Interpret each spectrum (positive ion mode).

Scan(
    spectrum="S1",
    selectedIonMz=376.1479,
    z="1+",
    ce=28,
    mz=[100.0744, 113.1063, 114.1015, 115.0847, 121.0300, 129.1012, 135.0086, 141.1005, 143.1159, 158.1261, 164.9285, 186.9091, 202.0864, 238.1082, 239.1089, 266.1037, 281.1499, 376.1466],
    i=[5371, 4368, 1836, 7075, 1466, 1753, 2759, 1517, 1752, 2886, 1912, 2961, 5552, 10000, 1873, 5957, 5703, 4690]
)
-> Small ions: 115.0847 C5H11N2O+, 114.1015 C5H12N3+, 113.1063 C6H13N2+. It comes off at 409 s.

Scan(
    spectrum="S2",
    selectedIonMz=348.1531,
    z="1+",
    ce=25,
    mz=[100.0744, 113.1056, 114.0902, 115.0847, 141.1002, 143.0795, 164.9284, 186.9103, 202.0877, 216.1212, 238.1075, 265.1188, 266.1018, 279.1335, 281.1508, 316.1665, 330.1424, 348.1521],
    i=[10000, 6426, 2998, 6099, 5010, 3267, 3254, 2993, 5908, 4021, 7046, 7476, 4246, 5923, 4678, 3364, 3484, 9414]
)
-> Mass differences fit H2O to 330.1424. Small ions: 143.0795 C6H11N2O2+, 115.0847 C5H11N2O+, 113.1056 C6H13N2+. It comes off at 409 s.

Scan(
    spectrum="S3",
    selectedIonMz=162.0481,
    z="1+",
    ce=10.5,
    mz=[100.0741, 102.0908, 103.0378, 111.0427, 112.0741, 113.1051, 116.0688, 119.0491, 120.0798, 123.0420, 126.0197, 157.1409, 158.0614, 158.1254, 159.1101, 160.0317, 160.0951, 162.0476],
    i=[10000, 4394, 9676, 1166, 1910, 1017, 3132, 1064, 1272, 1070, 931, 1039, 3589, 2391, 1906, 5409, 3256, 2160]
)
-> Not annotated. It comes off at 409 s.

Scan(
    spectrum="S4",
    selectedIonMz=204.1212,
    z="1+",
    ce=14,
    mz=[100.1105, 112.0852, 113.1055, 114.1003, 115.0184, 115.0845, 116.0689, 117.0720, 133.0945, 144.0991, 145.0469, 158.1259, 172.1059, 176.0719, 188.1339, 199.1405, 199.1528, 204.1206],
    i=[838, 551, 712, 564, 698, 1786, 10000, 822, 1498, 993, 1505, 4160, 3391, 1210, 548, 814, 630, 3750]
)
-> Ion formula probably C9H18NO4+. It comes off at 411 s.

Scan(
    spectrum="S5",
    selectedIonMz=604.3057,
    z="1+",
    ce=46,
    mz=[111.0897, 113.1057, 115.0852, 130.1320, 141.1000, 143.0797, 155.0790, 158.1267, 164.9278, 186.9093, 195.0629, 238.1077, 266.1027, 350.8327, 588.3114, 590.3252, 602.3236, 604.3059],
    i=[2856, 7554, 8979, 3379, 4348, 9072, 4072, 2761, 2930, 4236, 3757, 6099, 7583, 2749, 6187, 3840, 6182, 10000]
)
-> Formula candidates: C26H47N5O9P+ (score 0.20, explains 73%). Small ions: 158.1267 C7H16N3O+, 143.0797 C6H11N2O2+, 130.1320 C6H16N3+, 115.0852 C5H11N2O+, 113.1057 C6H13N2+. It comes off at 412 s.

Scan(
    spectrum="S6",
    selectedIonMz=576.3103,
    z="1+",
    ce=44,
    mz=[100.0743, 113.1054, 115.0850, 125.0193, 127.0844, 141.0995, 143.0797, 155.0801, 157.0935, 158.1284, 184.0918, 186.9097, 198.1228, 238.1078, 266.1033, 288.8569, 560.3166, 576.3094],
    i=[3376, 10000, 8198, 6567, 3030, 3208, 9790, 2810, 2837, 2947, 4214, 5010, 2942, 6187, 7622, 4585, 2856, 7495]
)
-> Small ions: 143.0797 C6H11N2O2+, 115.0850 C5H11N2O+, 113.1054 C6H13N2+. It comes off at 416 s.

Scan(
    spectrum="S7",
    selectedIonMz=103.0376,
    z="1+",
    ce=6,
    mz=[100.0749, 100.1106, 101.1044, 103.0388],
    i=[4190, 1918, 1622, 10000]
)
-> The ion is C4H7O3+. Possibly formed in the source. It comes off at 419 s.

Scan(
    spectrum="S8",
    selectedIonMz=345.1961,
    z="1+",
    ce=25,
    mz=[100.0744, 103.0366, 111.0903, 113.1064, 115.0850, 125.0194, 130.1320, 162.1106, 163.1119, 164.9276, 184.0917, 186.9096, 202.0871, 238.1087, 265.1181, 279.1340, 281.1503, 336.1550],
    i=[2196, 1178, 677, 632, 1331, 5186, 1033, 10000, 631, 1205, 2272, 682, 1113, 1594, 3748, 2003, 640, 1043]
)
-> Small ions: 130.1320 C6H16N3+, 115.0850 C5H11N2O+, 113.1064 C6H13N2+, 111.0903 C6H11N2+. It comes off at 420 s.

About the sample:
Organism: Homo sapiens
Instrument: Agilent 6550 QTOF
Method: HILIC positive mode
Clinical group: unexplained infertility
Material: follicular fluid
Sample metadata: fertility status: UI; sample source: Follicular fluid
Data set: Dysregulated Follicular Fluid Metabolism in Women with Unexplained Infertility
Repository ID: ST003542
